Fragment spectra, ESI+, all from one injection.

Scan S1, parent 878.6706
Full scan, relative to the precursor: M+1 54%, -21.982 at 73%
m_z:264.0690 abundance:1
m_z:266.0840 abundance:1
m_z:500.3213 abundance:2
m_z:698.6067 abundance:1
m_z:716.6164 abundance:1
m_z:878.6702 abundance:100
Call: Likely formula C49H93NO10 ([M+Na]+, ion C49H93NNaO10+). Retention 6.4 min. Collision energy 30.
Assigned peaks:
264.0690 C7H15NNaO8+
698.6067 C43H81NNaO4+
716.6164 C43H83NNaO5+
878.6702 C49H93NNaO10+ (precursor)

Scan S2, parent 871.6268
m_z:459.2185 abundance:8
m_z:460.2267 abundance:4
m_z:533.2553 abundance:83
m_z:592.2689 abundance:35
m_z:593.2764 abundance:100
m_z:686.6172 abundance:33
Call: Ion formula C48H89NO10P+; adduct and structure open. What was isolated is the M+1 isotope of that ion. The spectrum may be mixed. Retention 6.4 min. Collision energy 30.

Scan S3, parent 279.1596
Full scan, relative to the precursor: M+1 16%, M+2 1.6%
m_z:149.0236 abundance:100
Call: [M+H]+ of C16H22O4; a weak lead is Dibutyl phthalate, CCCCOC(=O)c1ccccc1C(=O)OCCCC or something close to it. Retention 6.4 min. Collision energy 30.
Chance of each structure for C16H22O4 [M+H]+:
48% Dibutyl phthalate, CCCCOC(=O)c1ccccc1C(=O)OCCCC
7% Diisobutyl phthalate, CC(C)COC(=O)c1ccccc1C(=O)OCC(C)C
5% Octyl hydrogen phthalate, CCCCCCCCOC(=O)c1ccccc1C(=O)O
4% MEHP, CCCCC(CC)COC(=O)c1ccccc1C(=O)O
36% none of these
Assigned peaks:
149.0236 C8H5O3+

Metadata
Organism: Arabidopsis thaliana
Mass spectrometer: Thermo Q Exactive HF hybrid Orbitrap
Material: plant tissue
Method: lipidomics, CSH C18, positive mode
Project: Arabidopsis Nit1 knockout metabolomics
